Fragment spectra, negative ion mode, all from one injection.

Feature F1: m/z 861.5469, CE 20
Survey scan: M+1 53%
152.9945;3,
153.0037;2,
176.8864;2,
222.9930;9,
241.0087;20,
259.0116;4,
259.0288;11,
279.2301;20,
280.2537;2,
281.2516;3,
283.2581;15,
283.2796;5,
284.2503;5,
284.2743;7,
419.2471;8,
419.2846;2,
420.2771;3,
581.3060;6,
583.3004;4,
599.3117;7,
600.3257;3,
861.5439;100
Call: Ion formula C45H82O13P-; adduct and structure open. A better scan would help confirm this. Elutes at 4.1 min.

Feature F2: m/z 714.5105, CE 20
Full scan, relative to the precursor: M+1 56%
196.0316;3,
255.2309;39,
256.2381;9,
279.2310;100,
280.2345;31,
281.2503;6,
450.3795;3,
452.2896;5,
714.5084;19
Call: Ion formula C39H73NO8P-; adduct and structure open. A better scan would help confirm this. Elutes at 4.3 min.

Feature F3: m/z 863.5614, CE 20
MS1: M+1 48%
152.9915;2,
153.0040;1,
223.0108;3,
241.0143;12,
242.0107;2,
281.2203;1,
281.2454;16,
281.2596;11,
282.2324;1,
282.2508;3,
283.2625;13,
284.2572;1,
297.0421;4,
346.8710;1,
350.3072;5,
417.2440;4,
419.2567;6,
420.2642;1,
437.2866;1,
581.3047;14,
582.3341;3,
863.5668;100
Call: Ion formula C45H84O13P-; adduct and structure open. A better scan would help confirm this. Elutes at 4.3 min.

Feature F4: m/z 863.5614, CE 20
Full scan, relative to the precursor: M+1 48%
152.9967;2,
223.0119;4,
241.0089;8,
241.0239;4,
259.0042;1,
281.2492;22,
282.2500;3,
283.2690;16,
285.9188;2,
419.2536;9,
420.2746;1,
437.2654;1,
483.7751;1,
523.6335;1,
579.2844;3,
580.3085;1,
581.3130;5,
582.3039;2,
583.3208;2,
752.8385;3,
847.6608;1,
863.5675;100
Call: Ion formula C45H84O13P-; adduct and structure open. A better scan would help confirm this. Elutes at 4.3 min.

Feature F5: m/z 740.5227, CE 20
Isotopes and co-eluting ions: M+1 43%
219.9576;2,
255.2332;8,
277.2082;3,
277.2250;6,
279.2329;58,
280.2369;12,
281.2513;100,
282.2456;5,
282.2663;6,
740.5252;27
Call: Ion formula C41H75NO8P-; adduct and structure open. A better scan would help confirm this. Elutes at 4.3 min.

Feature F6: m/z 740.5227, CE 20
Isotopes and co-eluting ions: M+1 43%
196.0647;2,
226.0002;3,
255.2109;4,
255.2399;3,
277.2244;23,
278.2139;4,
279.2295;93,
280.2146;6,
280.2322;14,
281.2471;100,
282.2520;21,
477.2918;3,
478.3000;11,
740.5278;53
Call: Likely formula C41H76NO8P ([M-H]-, ion C41H75NO8P-). Elutes at 4.3 min.

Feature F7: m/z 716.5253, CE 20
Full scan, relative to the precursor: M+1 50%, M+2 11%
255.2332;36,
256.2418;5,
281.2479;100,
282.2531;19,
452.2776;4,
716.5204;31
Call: Tentatively the lipid PE 34:1 (C39H76NO8P, [M-H]-). Elutes at 4.5 min.
Peak assignments: 716.5204: precursor; 281.2479: C18H33O2-; 255.2332: C16H31O2-

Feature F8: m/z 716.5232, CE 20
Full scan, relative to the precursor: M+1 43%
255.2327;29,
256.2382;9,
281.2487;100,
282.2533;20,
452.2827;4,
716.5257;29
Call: Tentatively the lipid PE 34:1 (C39H76NO8P, [M-H]-). Elutes at 4.5 min.
Peak assignments: 716.5257: precursor; 281.2487: C18H33O2-; 255.2327: C16H31O2-

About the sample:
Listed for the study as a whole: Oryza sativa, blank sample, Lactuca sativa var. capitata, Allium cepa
Mass spectrometer: Waters Xevo G2 Q-Tof
This injection: organism: Citrullus lanatus subsp. Vulgaris; tissue: fruit storage parenchyma(fruit flesh)
Title: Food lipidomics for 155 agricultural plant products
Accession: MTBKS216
